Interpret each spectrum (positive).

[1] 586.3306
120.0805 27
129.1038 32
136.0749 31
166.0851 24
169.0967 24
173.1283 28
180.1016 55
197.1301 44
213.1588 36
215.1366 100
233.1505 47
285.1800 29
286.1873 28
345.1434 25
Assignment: By mass alone: 120.0805 C8H10N+. Commonly read as 120.0805 (phenylalanine immonium), though other structures fit. No formula scored well. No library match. RT 4.6 min.

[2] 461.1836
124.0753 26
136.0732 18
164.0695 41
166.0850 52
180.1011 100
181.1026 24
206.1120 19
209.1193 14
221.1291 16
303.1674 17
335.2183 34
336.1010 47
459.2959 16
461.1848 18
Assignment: By mass alone: 124.0753 C7H10NO+. No formula scored well. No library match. RT 4.7 min.

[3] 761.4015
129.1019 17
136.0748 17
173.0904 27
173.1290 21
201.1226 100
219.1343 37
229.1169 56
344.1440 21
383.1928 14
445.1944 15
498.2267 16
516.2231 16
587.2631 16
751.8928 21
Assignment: By mass alone: 173.0904 C7H13N2O3+, 129.1019 C6H13N2O+. No formula scored well. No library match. RT 4.8 min.

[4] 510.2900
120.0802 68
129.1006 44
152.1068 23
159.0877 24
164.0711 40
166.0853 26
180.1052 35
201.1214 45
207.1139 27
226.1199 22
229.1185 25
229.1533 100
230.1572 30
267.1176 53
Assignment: By mass alone: 152.1068 C9H14NO+, 120.0802 C8H10N+. Commonly read as 120.0802 (phenylalanine immonium), though other structures fit. No formula scored well. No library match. RT 4.8 min.

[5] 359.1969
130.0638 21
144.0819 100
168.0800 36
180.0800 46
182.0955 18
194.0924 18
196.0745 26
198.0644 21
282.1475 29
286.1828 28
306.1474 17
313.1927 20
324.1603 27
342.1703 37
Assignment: Likely formula C20H26N2O4 ([M+H]+, ion C20H27N2O4+). RT 4.8 min.

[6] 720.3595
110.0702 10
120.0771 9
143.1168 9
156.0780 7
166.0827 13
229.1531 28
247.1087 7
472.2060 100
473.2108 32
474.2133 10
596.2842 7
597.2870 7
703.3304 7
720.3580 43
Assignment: By mass alone: 110.0702 C5H8N3+. Formula candidates: C38H50N5O9+, score 0.10. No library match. RT 5.2 min.

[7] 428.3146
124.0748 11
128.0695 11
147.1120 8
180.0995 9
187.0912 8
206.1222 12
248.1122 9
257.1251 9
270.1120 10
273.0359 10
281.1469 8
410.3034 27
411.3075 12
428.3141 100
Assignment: Ion formula probably C27H42NO3+. RT 5.2 min.

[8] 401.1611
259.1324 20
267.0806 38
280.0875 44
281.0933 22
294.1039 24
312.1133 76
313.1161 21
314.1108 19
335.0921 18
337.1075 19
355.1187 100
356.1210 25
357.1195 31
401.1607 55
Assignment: Likely formula C22H25ClN2O3 ([M+H]+, ion C22H26ClN2O3+). (p = 0.74). RT 5.2 min.
Ranked candidates for C22H25ClN2O3 [M+H]+: CCOC(=O)N1CCC(C2(O)c3ccc(Cl)cc3CCc3cccnc32)CC1, p=29%; CCOC(=O)N1CCC(C2c3ccc(Cl)cc3C(O)Cc3cccnc32)CC1, p=9%; CCOC(=O)N1CCC(O)(C2c3ccc(Cl)cc3CCc3cccnc32)CC1, p=8%; other, p=54%
Fragment ions: 259.1324: C16H19O3+; 267.0806: C17H14ClN+•; 280.0875: C18H15ClN+; 294.1039: C19H17ClN+; 312.1133: C19H19ClNO+ (C3H7NO2 lost); 335.0921: C20H16ClN2O+ (C2H10O2 lost); 337.1075: C20H18ClN2O+ (C2H8O2 lost); 355.1187: C20H20ClN2O2+ (C2H6O lost); 401.1607: C22H26ClN2O3+ (precursor)

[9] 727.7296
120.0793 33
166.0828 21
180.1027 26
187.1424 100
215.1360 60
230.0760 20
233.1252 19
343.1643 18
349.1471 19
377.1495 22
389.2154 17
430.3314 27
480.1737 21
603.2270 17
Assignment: By mass alone: 120.0793 C8H10N+. Commonly read as 120.0793 (phenylalanine immonium), though other structures fit. No formula scored well. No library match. RT 5.3 min.

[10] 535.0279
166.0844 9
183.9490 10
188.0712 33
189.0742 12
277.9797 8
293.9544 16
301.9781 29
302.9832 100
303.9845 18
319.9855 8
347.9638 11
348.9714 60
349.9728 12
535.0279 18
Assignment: No formula scored well. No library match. RT 5.5 min.

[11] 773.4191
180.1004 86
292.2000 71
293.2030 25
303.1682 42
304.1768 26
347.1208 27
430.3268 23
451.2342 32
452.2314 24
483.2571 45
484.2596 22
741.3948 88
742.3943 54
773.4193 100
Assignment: No formula scored well. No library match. RT 5.5 min.

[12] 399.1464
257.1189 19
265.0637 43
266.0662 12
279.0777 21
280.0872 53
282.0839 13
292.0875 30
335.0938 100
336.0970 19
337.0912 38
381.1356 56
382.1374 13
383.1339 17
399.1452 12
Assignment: Tentatively CCOC(=O)N1CCC(=C2c3ccc(Cl)cc3C(O)Cc3cccnc32)CC1 or a related isomer (C22H23ClN2O3, [M+H]+). Class: Benzazepines. (p = 0.51). RT 5.6 min.
Ranked candidates for C22H23ClN2O3 [M+H]+: CCOC(=O)N1CCC(=C2c3ccc(Cl)cc3C(O)Cc3cccnc32)CC1, p=21%; CCOC(=O)N1CCC(=C2c3ccc(Cl)cc3CC(O)c3cccnc32)CC1, p=8%; other, p=71%
Fragment ions: 257.1189: C19H15N+•; 265.0637: C17H12ClN+•; 279.0777: C15H16ClO3+; 280.0872: C18H15ClN+; 292.0875: C19H15ClN+; 335.0938: C20H16ClN2O+ (C2H8O2 lost); 381.1356: C22H22ClN2O2+ (H2O lost); 399.1452: C22H24ClN2O3+ (precursor)

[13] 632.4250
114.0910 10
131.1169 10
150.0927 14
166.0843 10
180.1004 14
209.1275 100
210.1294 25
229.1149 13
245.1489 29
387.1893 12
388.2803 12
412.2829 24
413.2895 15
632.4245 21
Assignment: By mass alone: 114.0910 C6H12NO+. No formula scored well. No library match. RT 5.7 min.

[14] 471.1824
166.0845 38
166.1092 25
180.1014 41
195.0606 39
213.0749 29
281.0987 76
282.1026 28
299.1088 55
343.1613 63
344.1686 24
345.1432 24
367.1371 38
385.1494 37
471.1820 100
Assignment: No formula scored well. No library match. RT 5.9 min.

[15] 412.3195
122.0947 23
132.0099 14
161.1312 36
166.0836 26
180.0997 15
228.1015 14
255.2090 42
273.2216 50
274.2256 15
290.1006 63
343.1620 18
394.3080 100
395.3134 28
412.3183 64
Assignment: Ion formula C27H42NO2+; adduct and structure open. RT 6.0 min.

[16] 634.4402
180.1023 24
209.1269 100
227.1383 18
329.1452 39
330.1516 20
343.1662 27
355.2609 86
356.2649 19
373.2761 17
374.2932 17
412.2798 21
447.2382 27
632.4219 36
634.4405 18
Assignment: No formula scored well. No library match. RT 6.0 min.

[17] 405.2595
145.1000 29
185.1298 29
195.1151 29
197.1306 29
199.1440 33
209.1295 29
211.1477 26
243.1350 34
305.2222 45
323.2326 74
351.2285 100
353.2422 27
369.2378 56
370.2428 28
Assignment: Precursor loses 2 H2O to 369.2378. By mass alone: 145.1000 C11H13+. No formula scored well. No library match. RT 6.2 min.

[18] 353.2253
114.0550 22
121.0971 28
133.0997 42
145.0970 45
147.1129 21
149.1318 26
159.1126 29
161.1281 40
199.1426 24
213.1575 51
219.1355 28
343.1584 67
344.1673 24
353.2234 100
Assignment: By mass alone: 149.1318 C11H17+, 133.0997 C10H13+, 114.0550 C5H8NO2+. No formula scored well. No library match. RT 6.2 min.

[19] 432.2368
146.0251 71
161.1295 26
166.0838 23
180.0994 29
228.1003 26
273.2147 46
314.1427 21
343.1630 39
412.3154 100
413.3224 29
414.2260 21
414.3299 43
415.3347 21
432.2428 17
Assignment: Precursor loses H2O to 414.2260. No formula scored well. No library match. RT 6.3 min.

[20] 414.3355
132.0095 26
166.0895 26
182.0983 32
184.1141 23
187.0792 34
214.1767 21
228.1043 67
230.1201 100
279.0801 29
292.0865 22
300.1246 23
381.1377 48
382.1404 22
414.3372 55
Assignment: Ion formula probably C27H44NO2+. Much of the strong signal is not assigned to this ion. RT 6.6 min.

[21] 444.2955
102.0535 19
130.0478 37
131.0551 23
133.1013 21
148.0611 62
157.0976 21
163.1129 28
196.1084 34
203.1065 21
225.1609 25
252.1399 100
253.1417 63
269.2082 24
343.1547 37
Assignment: Ion formula probably C23H42NO7+. RT 6.7 min.

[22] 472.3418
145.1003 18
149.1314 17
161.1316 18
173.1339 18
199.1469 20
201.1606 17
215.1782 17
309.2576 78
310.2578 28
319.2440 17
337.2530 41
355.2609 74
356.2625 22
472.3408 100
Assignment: Ion formula probably C29H46NO4+. (p = 0.86). RT 6.8 min.
Fragment ions: 145.1003: C11H13+; 149.1314: C11H17+; 161.1316: C12H17+; 199.1469: C15H19+; 215.1782: C16H23+; 309.2576: C23H33+; 355.2609: C24H35O2+; 472.3408: C29H46NO4+ (precursor)

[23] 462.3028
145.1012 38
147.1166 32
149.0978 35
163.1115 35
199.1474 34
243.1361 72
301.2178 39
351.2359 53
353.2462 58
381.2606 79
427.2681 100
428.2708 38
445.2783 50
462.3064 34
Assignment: By mass alone: 163.1115 C11H15O+, 147.1166 C11H15+, 145.1012 C11H13+. No formula scored well. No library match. RT 6.8 min.

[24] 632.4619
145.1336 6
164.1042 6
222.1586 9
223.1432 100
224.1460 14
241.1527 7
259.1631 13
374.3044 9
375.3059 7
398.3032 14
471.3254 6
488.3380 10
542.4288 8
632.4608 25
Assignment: By mass alone: 145.1336 C7H17N2O+. No formula scored well. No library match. RT 6.8 min.

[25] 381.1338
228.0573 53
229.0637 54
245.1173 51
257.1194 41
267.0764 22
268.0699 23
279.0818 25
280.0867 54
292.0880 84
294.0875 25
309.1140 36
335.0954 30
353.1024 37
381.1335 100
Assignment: Ion formula probably C22H22ClN2O2+. RT 7.0 min.

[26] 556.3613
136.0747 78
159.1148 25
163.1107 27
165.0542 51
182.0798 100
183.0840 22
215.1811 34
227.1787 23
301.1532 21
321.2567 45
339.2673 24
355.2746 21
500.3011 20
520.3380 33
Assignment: [M+H]+ of C33H49NO6; probably Tyr-CDCA, CC(CCC(=O)NC(Cc1ccc(O)cc1)C(=O)O)C1CCC2C3C(O)CC4CC(O)CCC4(C)C3CCC12C or a near isomer. Class: Steroids and steroid derivatives. (p = 0.74). RT 7.0 min.
Ranked candidates for C33H49NO6 [M+H]+: Tyr-CDCA, CC(CCC(=O)NC(Cc1ccc(O)cc1)C(=O)O)C1CCC2C3C(O)CC4CC(O)CCC4(C)C3CCC12C, p=23%; Tyr-DCA, CC(CCC(=O)NC(Cc1ccc(O)cc1)C(=O)O)C1CCC2C3CCC4CC(O)CCC4(C)C3CC(O)C12C, p=6%; other, p=71%
Fragment ions: 136.0747: C8H10NO+; 163.1107: C11H15O+; 165.0542: C9H9O3+; 182.0798: C9H12NO3+; 227.1787: C17H23+; 321.2567: C24H33+; 339.2673: C24H35O+; 520.3380: C33H46NO4+ (2 H2O lost)

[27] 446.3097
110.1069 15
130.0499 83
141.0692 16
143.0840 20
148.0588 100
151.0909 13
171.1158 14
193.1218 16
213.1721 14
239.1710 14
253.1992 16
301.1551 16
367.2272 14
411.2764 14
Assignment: By mass alone: 171.1158 C13H15+, 143.0840 C11H11+, 141.0692 C11H9+, 130.0499 C5H8NO3+. No formula scored well. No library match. RT 7.2 min.

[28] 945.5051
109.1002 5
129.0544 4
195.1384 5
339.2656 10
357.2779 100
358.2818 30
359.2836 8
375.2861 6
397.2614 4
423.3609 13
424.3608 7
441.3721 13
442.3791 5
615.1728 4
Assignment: Ion formula probably C48H81O14S2+. A better scan would help confirm this. (p = 0.89). RT 7.2 min.
Fragment ions: 109.1002: C8H13+; 129.0544: C6H9O3+; 339.2656: C24H35O+; 357.2779: C24H37O2+; 375.2861: C24H39O3+; 397.2614: C19H41O6S+

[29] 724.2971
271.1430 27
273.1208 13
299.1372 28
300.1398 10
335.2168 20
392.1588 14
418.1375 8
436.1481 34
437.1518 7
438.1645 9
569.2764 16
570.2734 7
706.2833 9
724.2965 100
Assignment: Precursor loses H2O to 706.2833. No formula scored well. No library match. RT 7.5 min.

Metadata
The study covers: Homo sapiens, Rattus norvegicus
Instrument: maXis
Preparation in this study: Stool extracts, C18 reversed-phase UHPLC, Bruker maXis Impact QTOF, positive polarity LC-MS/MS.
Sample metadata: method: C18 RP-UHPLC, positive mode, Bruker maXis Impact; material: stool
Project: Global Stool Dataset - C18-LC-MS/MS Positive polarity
